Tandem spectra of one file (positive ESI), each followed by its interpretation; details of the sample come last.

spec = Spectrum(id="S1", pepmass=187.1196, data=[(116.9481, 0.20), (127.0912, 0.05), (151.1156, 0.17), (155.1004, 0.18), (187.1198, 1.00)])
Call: Best ion formula, uncertain: C10H16N2Na+. Another ion of the same compound would help confirm this. Observed at 4.2 min.

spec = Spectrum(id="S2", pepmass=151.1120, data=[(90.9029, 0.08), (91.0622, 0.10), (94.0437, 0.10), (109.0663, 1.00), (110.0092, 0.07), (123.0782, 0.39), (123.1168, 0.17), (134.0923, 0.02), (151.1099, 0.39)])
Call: Ion C10H15O+, likely [M+H]+ of C10H14O; structure open. Much of the strong signal is not assigned to this ion. Observed at 3.7 min.

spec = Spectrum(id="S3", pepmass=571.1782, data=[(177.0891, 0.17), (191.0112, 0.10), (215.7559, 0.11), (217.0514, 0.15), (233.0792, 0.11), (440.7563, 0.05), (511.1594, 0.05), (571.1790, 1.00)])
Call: Best ion formula, uncertain: C27H32NaO12+. Confidence 0.72. Observed at 3.2 min.

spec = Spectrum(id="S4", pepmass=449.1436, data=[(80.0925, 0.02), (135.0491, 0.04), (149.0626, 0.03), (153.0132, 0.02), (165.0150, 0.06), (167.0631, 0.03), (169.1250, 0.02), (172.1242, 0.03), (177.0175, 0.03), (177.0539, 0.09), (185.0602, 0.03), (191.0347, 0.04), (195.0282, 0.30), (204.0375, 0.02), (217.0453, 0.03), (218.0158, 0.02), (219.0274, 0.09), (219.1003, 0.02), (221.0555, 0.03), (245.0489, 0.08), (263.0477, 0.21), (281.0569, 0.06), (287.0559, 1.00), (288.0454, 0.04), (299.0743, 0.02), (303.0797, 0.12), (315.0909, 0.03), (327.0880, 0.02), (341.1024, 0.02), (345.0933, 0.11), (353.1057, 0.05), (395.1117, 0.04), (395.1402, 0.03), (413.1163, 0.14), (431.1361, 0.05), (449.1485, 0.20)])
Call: Ion C22H25O10+, likely [M+H]+ of C22H24O10; structure open. This scan alone may not settle the call. Confidence 0.81. Observed at 3.0 min.

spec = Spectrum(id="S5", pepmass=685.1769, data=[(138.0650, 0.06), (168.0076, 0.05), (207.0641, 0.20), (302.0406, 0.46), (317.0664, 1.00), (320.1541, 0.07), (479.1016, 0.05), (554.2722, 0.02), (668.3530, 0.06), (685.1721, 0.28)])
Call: Ion C33H33O16+, likely [M+H]+ of C33H32O16; structure open. Likely class: Flavonoids. Confidence 0.82. Observed at 3.3 min.

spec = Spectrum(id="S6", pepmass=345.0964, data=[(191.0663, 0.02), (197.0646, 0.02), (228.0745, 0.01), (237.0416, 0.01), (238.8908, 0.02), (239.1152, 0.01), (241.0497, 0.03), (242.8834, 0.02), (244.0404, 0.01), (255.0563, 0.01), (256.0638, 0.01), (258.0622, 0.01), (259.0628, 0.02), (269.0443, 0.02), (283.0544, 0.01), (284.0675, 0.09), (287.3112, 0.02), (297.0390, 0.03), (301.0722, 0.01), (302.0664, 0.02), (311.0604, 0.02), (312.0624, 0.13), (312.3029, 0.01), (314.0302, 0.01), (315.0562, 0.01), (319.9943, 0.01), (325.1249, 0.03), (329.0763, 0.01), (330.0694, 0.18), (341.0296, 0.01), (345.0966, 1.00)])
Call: Ion C18H17O7+, likely [M+H]+ of C18H16O7; structure open. Observed at 4.4 min.

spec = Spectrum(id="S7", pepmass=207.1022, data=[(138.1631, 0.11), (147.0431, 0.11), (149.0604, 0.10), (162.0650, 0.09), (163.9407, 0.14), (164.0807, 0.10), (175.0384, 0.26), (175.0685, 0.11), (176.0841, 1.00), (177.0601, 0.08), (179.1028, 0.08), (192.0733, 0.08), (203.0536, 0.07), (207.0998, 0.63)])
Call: Best ion formula, uncertain: C12H15O3+. This scan alone may not settle the call. Observed at 3.2 min.

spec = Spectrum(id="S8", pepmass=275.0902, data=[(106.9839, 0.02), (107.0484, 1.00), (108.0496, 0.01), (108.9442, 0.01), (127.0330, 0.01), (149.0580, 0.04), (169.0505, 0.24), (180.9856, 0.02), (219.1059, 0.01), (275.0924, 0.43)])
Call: [M+H]+ of C15H14O5, probably phloretin, O=C(CCc1ccc(O)cc1)c1c(O)cc(O)cc1O. This scan alone may not settle the call. Confidence 0.86. Observed at 3.1 min.
Ranked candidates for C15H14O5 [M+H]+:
  phloretin, O=C(CCc1ccc(O)cc1)c1c(O)cc(O)cc1O 0.86
  not listed 0.14

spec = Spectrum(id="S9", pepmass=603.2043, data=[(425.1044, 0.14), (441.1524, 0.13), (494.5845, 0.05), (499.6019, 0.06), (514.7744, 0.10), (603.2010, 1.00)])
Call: Best ion formula, uncertain: C28H36NaO13+. Confidence 0.87. Observed at 3.0 min.

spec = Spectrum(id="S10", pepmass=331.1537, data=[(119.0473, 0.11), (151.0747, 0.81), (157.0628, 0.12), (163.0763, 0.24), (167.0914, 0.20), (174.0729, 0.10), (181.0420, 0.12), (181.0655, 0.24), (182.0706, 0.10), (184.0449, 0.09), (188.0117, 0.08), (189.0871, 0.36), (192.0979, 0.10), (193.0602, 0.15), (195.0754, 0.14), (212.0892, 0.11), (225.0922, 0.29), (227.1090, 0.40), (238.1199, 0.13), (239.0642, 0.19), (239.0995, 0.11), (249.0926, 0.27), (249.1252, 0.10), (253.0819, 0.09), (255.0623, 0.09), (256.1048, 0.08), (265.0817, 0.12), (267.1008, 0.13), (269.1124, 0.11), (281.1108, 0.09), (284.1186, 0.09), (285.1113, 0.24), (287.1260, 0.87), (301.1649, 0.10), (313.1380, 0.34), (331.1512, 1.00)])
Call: Ion C19H23O5+, likely [M+H]+ of C19H22O5; structure open. Observed at 2.7 min.

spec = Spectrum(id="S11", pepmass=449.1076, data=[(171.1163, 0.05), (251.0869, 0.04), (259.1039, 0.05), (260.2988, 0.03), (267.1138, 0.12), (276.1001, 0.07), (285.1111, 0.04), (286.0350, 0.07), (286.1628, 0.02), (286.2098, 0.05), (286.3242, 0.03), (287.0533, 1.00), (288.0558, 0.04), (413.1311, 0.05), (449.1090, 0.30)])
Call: Best ion formula, uncertain: C21H21O11+. Likely class: Flavonoids. Confidence 0.80. Observed at 3.1 min.

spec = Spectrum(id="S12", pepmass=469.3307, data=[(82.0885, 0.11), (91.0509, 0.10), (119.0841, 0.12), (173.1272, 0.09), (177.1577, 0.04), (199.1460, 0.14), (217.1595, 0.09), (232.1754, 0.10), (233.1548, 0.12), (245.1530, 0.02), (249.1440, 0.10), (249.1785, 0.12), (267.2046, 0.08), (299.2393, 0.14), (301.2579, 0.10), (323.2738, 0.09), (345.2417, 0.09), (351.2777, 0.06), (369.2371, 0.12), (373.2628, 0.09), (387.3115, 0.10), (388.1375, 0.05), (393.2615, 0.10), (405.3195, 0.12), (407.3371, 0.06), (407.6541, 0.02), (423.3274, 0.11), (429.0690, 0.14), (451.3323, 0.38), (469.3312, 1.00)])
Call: Composition C30H45O4+; not identified further. This scan alone may not settle the call. Observed at 4.6 min.

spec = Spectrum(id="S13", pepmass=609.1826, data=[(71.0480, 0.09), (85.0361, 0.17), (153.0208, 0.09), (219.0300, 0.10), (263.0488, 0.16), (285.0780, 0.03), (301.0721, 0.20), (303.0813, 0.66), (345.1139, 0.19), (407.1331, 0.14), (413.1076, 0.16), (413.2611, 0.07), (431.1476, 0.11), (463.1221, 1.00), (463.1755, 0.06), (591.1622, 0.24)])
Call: Likely Diosmin, COc1ccc(-c2cc(=O)c3c(O)cc(OC4OC(COC5OC(C)C(O)C(O)C5O)C(O)C(O)C4O)cc3o2)cc1O or a close isomer (C28H32O15, [M+H]+). Likely class: Flavonoids. Confidence 0.76. Observed at 3.2 min.
Ranked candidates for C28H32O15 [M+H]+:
  Diosmin, COc1ccc(-c2cc(=O)c3c(O)cc(OC4OC(COC5OC(C)C(O)C(O)C5O)C(O)C(O)C4O)cc3o2)cc1O 0.24
  COc1ccc(-c2oc3cc(OC4OC(CO)C(O)C(O)C4OC4OC(C)C(O)C(O)C4O)cc(O)c3c(=O)c2O)cc1 0.04
  not listed 0.72

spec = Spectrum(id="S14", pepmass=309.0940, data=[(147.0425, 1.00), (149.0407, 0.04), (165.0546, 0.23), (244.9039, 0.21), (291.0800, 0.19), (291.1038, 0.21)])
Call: Best ion formula, uncertain: C15H17O7+. This scan alone may not settle the call. Confidence 0.74. Observed at 3.4 min.

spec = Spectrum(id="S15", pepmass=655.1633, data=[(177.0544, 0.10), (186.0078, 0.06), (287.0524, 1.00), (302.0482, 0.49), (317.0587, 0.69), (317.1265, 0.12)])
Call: Best ion formula, uncertain: C32H31O15+. This scan alone may not settle the call. Confidence 0.90. Observed at 3.4 min.

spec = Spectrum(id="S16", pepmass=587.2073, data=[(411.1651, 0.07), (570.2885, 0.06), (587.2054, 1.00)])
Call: Best ion formula, uncertain: C28H36NaO12+. Another ion of the same compound would help confirm this. Confidence 0.72. Observed at 3.4 min.

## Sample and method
Sample origin: Rosmarinus officinalis
Acquired on: Maxis II qTOF
Material: stem
Method: Maxis II qTOF
Setting: plant zone 1
Study: Rosmarinus officinalis - Rosemary plant - 3D molecular cartography
Accession: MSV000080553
